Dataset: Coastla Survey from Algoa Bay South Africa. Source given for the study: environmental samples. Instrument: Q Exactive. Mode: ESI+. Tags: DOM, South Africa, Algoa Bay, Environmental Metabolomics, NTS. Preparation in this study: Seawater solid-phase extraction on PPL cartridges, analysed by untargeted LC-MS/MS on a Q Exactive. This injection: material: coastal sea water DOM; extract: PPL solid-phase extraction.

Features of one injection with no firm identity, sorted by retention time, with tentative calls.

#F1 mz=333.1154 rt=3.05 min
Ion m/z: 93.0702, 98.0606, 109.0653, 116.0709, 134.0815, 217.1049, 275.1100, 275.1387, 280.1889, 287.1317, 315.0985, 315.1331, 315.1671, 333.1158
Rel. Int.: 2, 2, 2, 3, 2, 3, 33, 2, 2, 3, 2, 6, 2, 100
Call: Ion formula probably C12H22NaO9+.
Peak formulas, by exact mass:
- 333.1158 C12H22NaO9+ (precursor)
- 275.1100 C10H20NaO7+ (loss of C2H2O2)
- 217.1049 C8H18NaO5+
- 109.0653 C7H9O+
- 93.0702 C7H9+

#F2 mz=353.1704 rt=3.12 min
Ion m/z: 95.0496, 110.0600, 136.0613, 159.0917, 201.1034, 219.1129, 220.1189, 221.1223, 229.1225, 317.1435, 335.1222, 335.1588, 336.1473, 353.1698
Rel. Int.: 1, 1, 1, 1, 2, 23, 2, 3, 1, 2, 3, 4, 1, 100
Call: Ion formula probably C17H25N2O6+.
Peak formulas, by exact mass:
- 353.1698 C17H25N2O6+ (precursor)
- 229.1225 C15H17O2+
- 219.1129 C12H15N2O2+
- 201.1034 C12H13N2O+
- 159.0917 C10H11N2+
- 136.0613 C4H10NO4+
- 110.0600 C6H8NO+
- 95.0496 C6H7O+

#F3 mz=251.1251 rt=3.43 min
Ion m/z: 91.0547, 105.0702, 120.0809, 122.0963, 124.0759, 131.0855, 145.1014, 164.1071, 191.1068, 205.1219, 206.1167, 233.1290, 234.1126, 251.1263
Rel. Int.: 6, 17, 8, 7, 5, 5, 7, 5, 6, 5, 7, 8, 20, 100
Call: Fragments with one fitting formula: 122.0963 C8H12N+, 120.0809 C8H10N+. Possible markers: 120.0809 (phenylalanine immonium).

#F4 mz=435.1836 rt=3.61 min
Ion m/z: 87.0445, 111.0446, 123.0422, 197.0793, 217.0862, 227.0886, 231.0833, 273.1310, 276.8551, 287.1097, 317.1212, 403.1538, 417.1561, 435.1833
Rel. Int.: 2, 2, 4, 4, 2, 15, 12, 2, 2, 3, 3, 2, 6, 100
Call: Losses from the precursor: C6H10O5 to 273.1310. Fragments with one fitting formula: 111.0446 C6H7O2+, 87.0445 C4H7O2+.

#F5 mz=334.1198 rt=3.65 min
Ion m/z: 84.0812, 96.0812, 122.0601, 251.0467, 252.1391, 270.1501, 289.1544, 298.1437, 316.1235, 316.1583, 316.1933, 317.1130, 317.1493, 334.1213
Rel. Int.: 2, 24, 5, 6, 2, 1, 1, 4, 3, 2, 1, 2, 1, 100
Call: Formula candidates: C17H21NO4P+ (57% of fragment height); C18H21ClNO3+ (71% of fragment height). Under C17H21NO4P+: main product ions: 252.1391 C17H18NO+, 251.0467 C12H12O4P+, 122.0601 C7H8NO+, 96.0812 C6H10N+, 84.0812 C5H10N+.

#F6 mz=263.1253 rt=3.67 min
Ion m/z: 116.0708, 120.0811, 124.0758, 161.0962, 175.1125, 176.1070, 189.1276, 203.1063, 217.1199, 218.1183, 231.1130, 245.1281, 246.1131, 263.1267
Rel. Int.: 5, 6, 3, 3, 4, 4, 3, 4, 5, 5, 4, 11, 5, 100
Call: Losses from the precursor: CH2O2 to 217.1199. Fragments with one fitting formula: 124.0758 C7H10NO+, 120.0811 C8H10N+, 116.0708 C5H10NO2+. Possible markers: 120.0811 (phenylalanine immonium).

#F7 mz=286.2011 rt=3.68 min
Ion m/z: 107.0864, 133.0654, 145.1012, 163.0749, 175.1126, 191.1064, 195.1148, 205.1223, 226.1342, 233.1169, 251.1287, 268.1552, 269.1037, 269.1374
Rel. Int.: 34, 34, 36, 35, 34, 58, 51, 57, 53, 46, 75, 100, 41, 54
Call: Ion formula probably C15H28NO4+.

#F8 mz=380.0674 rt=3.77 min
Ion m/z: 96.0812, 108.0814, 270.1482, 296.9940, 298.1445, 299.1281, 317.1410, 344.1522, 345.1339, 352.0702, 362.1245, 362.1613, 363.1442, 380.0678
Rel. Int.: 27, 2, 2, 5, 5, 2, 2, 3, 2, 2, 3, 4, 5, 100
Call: Fragments with one fitting formula: 108.0814 C7H10N+, 96.0812 C6H10N+.

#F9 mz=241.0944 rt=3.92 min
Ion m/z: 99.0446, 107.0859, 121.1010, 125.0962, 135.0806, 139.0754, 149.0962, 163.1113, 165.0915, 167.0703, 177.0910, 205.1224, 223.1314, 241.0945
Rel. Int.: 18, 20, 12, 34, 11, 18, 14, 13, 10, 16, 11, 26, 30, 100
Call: C12H14N2NaO2+; most likely C12H14N2O2 as [M+Na]+. No structure assigned.
Peak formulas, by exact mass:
- 241.0945 C12H14N2NaO2+ (precursor)
- 177.0910 C11H13O2+ (loss of CHN2Na)
- 167.0703 C10H10NNa+•
- 165.0915 C10H13O2+ (loss of C2HN2Na)
- 149.0962 C10H13O+ (loss of C2HN2NaO)
- 139.0754 C8H11O2+
- 125.0962 C8H13O+
- 107.0859 C8H11+
- 99.0446 C5H7O2+

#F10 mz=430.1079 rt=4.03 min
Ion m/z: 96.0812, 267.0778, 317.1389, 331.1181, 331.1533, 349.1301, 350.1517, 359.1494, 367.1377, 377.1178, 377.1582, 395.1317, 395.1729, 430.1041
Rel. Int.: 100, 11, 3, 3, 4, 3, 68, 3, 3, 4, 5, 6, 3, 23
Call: Formula candidates: C23H21NNaO4S+ (70% of fragment height). Losses from the precursor: SO3 to 350.1517. Fragments with one fitting formula: 96.0812 C6H10N+.

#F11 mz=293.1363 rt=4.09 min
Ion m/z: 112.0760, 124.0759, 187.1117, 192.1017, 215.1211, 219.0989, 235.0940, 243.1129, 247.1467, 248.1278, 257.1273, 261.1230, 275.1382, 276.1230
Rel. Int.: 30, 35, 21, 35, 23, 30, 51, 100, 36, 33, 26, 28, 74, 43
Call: Fragments with one fitting formula: 124.0759 C7H10NO+, 112.0760 C6H10NO+.

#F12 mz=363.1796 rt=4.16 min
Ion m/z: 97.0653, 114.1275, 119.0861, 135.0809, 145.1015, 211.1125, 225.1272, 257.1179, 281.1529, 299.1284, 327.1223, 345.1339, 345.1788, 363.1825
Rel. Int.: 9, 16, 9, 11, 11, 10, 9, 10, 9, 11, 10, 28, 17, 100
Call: Ion formula probably C20H27O6+.
Peak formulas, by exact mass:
- 363.1825 C20H27O6+ (precursor)
- 299.1284 C18H19O4+ (loss of C2H8O2)
- 257.1179 C16H17O3+
- 225.1272 C16H17O+
- 211.1125 C15H15O+
- 119.0861 C9H11+
- 97.0653 C6H9O+

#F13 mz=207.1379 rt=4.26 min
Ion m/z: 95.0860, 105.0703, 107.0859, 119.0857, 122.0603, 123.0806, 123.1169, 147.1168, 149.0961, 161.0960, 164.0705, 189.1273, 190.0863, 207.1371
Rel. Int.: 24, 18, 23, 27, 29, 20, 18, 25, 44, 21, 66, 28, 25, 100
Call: C13H19O2+; most likely C13H18O2 as [M+H]+. No structure assigned.
Peak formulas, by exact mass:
- 207.1371 C13H19O2+ (precursor)
- 189.1273 C13H17O+ (loss of H2O)
- 161.0960 C11H13O+ (loss of C2H6O)
- 149.0961 C10H13O+ (loss of C3H6O)
- 147.1168 C11H15+ (loss of C2H4O2)
- 123.1169 C9H15+ (loss of C4H4O2)
- 123.0806 C8H11O+ (loss of C5H8O)
- 119.0857 C9H11+ (loss of C4H8O2)
- 107.0859 C8H11+
- 105.0703 C8H9+
- 95.0860 C7H11+

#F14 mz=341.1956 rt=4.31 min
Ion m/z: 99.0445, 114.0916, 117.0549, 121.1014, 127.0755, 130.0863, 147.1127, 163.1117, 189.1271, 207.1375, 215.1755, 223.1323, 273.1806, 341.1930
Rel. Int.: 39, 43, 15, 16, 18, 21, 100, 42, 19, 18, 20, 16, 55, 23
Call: Ion formula probably C18H29O6+. This spectrum alone may not be enough to confirm it.

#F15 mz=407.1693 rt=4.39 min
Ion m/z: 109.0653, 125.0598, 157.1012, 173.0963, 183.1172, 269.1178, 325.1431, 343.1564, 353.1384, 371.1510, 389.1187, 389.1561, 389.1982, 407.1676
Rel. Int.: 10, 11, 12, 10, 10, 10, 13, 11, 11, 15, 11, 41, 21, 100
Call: Losses from the precursor: 3 H2O to 353.1384. Fragments with one fitting formula: 157.1012 C12H13+, 125.0598 C7H9O2+, 109.0653 C7H9O+.

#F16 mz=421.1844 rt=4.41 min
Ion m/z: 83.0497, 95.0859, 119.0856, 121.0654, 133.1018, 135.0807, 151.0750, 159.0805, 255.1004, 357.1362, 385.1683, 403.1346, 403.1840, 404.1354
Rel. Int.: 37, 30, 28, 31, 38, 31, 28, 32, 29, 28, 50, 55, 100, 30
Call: Fragments with one fitting formula: 121.0654 C8H9O+, 119.0856 C9H11+, 95.0859 C7H11+, 83.0497 C5H7O+.

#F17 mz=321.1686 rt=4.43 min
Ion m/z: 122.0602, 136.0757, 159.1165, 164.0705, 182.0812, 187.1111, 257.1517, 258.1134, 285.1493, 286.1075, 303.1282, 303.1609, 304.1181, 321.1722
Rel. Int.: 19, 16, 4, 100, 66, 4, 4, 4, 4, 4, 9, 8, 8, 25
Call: The ion is C18H25O5+. This scan alone may not settle the call. Much of the strong signal is not assigned to this ion.

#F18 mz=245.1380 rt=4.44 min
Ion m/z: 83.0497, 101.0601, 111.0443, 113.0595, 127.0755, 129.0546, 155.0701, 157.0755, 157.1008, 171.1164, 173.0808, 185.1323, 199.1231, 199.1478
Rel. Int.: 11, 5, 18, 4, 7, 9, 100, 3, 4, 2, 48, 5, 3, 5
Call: Formula candidates: C12H21O5+ (71% of fragment height). The first would be C12H20O5 as [M+H]+. Under C12H21O5+: fragment formulas: 173.0808 C8H13O4+, 155.0701 C8H11O3+, 129.0546 C6H9O3+, 127.0755 C7H11O2+, 111.0443 C6H7O2+, 101.0601 C5H9O2+, 83.0497 C5H7O+.

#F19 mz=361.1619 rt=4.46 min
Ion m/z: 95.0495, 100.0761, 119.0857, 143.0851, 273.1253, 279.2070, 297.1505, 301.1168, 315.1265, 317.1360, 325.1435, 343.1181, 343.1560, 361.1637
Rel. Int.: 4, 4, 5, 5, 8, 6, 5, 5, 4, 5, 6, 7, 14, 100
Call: Ion formula probably C18H26NaO6+.

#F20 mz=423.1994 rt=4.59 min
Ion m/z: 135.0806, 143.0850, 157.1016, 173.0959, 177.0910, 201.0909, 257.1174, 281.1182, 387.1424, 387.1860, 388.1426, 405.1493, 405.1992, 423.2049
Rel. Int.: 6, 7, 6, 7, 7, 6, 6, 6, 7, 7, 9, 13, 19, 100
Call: Fragments with one fitting formula: 157.1016 C12H13+.

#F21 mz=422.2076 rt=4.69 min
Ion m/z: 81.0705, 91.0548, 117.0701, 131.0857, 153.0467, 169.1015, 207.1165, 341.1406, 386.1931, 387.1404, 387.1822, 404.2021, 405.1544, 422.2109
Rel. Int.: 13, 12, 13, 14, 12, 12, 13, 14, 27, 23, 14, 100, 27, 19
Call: Fragments with one fitting formula: 169.1015 C13H13+, 131.0857 C10H11+, 117.0701 C9H9+, 91.0548 C7H7+, 81.0705 C6H9+.

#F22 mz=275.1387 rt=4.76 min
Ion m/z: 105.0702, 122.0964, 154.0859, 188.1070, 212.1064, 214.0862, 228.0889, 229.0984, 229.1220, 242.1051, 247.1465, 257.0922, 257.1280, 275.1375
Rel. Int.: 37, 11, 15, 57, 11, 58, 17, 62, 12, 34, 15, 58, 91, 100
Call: Losses from the precursor: H2O to 257.1280, C2H6O to 229.0984. Fragments with one fitting formula: 122.0964 C8H12N+, 105.0702 C8H9+.

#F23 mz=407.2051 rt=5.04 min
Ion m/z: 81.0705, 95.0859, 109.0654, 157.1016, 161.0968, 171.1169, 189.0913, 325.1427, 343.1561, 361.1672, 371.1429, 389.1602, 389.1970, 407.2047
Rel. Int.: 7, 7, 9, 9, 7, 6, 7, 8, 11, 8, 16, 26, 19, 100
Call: Fragments with one fitting formula: 171.1169 C13H15+, 157.1016 C12H13+, 109.0654 C7H9O+, 95.0859 C7H11+, 81.0705 C6H9+.

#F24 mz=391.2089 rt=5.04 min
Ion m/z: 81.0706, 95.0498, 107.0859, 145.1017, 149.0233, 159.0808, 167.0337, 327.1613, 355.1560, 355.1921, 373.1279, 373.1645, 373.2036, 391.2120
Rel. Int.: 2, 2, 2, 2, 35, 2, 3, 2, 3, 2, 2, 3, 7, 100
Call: Ion formula probably C20H32NaO6+.
Peak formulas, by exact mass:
- 391.2120 C20H32NaO6+ (precursor)
- 167.0337 C8H7O4+
- 159.0808 C11H11O+
- 149.0233 C8H5O3+
- 107.0859 C8H11+
- 95.0498 C6H7O+
- 81.0706 C6H9+

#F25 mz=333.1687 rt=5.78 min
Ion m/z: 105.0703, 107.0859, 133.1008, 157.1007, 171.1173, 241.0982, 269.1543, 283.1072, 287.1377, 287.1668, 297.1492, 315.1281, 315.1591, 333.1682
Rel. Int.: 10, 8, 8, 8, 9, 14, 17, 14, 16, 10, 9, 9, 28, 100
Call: Losses from the precursor: H2O to 315.1591, 2 H2O to 297.1492, CH2O2 + H2O to 269.1543, C6H10O5 to 171.1173. Fragments with one fitting formula: 171.1173 C13H15+, 107.0859 C8H11+, 105.0703 C8H9+.

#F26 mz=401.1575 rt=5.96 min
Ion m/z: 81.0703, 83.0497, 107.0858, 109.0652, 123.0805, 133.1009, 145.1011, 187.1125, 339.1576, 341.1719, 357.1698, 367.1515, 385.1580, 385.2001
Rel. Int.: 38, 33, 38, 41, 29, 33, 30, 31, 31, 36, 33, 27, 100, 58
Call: Ion formula probably C20H26NaO7+. This scan alone may not settle the call.
Peak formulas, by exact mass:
- 339.1576 C19H24NaO4+ (loss of CH2O3)
- 187.1125 C13H15O+
- 123.0805 C8H11O+
- 109.0652 C7H9O+
- 107.0858 C8H11+
- 83.0497 C5H7O+
- 81.0703 C6H9+

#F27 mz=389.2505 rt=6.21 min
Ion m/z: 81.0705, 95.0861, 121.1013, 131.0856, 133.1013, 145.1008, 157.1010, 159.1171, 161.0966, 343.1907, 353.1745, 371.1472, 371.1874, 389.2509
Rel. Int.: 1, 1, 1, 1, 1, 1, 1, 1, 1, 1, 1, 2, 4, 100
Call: Fragments with one fitting formula: 157.1010 C12H13+, 131.0856 C10H11+, 95.0861 C7H11+, 81.0705 C6H9+.

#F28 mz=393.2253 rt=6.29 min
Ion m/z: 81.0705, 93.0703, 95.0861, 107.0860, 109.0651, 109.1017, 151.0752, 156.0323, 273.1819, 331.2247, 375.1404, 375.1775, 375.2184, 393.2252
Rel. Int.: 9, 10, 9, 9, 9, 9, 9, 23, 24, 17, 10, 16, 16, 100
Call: Fragments with one fitting formula: 109.1017 C8H13+, 109.0651 C7H9O+, 107.0860 C8H11+, 95.0861 C7H11+, 93.0703 C7H9+, 81.0705 C6H9+.

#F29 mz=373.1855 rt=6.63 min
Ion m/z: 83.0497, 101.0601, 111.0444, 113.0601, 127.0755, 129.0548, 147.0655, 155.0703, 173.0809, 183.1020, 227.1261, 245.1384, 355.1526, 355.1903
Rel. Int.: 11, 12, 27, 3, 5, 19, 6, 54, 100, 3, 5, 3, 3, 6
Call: C18H29O8+; most likely C18H28O8 as [M+H]+. No structure assigned.
Peak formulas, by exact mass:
- 173.0809 C8H13O4+
- 155.0703 C8H11O3+
- 147.0655 C6H11O4+
- 129.0548 C6H9O3+
- 127.0755 C7H11O2+
- 111.0444 C6H7O2+
- 101.0601 C5H9O2+
- 83.0497 C5H7O+
Chance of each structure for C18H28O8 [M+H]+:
- O=C1CCCCC(=O)OCCOC(=O)CCCCC(=O)OCCCCO1 (in silico), p=0.12
- O=C1CCCCC(=O)OCCCCOC(=O)CCC(=O)OCCCCO1 (in silico), p=0.03
- not listed, p=0.85
